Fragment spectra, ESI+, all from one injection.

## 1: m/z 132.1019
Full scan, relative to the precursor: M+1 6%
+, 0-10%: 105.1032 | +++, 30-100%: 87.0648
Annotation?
The ion is C6H14NO2+. Some main peaks are unassigned, so the spectrum may be mixed. RT = 783 s CE 35.

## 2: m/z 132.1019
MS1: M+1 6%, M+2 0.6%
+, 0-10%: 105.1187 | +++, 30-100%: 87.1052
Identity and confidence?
Ion formula probably C6H14NO2+. (p = 0.89). RT = 785 s CE 35.

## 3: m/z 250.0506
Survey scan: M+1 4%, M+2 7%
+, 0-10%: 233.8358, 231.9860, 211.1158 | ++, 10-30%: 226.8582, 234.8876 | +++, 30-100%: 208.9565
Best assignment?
Reads as inorganic or metal-containing ion. A better scan would help confirm this. (p = 0.78). RT = 785 s CE 35.

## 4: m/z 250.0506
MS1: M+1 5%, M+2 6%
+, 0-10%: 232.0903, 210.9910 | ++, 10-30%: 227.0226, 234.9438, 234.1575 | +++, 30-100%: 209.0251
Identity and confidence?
Reads as inorganic or metal-containing ion. A better scan would help confirm this. (p = 0.78). RT = 788 s CE 35.

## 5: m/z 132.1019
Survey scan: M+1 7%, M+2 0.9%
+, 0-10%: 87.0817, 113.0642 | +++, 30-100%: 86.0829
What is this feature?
Ion formula probably C6H14NO2+. Some main peaks are unassigned, so the spectrum may be mixed. RT = 789 s CE 35.

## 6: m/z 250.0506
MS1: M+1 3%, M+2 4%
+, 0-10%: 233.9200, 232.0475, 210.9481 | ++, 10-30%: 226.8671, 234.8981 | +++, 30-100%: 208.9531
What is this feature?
Reads as inorganic or metal-containing ion. A better scan would help confirm this. (p = 0.78). RT = 790 s CE 35.

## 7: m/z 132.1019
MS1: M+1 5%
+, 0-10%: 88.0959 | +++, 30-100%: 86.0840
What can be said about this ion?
Ion formula probably C6H14NO2+. Some main peaks are unassigned, so the spectrum may be mixed. RT = 792 s CE 35.

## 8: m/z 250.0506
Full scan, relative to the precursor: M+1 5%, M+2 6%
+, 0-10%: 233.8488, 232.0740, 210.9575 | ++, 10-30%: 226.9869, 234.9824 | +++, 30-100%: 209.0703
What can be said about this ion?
Reads as inorganic or metal-containing ion. A better scan would help confirm this. (p = 0.78). RT = 798 s CE 35.

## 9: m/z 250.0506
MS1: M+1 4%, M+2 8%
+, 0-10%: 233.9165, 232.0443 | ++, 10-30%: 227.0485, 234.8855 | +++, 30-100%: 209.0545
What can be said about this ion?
Reads as inorganic or metal-containing ion. A better scan would help confirm this. (p = 0.78). RT = 799 s CE 35.

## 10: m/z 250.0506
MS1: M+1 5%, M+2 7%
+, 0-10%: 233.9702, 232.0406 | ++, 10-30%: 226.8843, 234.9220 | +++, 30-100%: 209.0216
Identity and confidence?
Reads as inorganic or metal-containing ion. A better scan would help confirm this. (p = 0.78). RT = 804 s CE 35.

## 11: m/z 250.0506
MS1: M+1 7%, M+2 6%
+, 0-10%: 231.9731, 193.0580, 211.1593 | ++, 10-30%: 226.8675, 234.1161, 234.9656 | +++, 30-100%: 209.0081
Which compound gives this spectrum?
Reads as inorganic or metal-containing ion. A better scan would help confirm this. (p = 0.78). RT = 808 s CE 35.

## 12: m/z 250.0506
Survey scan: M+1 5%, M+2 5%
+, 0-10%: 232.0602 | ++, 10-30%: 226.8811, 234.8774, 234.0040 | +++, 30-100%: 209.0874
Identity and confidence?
Reads as inorganic or metal-containing ion. A better scan would help confirm this. (p = 0.78). RT = 810 s CE 35.

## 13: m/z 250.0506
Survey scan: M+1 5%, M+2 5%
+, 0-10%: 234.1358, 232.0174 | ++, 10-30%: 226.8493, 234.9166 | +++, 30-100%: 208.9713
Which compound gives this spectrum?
Reads as inorganic or metal-containing ion. (p = 0.80). RT = 812 s CE 35.

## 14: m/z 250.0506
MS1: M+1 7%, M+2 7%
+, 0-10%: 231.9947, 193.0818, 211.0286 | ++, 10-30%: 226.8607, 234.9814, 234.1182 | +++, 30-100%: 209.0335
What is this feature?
Reads as inorganic or metal-containing ion. A better scan would help confirm this. (p = 0.78). RT = 814 s CE 35.

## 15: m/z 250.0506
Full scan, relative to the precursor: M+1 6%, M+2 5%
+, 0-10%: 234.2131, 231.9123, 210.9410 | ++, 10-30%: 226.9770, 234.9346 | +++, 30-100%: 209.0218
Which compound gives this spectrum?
Reads as inorganic or metal-containing ion. A better scan would help confirm this. (p = 0.78). RT = 818 s CE 35.

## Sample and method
Listed for the study as a whole: Physcomitrium patens, blank sample
Instrument: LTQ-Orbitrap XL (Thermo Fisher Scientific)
Sample: strain: Gransden; treatment: 18O treatment; tissue: gametophore; organism: Physcomitrium patens
Study: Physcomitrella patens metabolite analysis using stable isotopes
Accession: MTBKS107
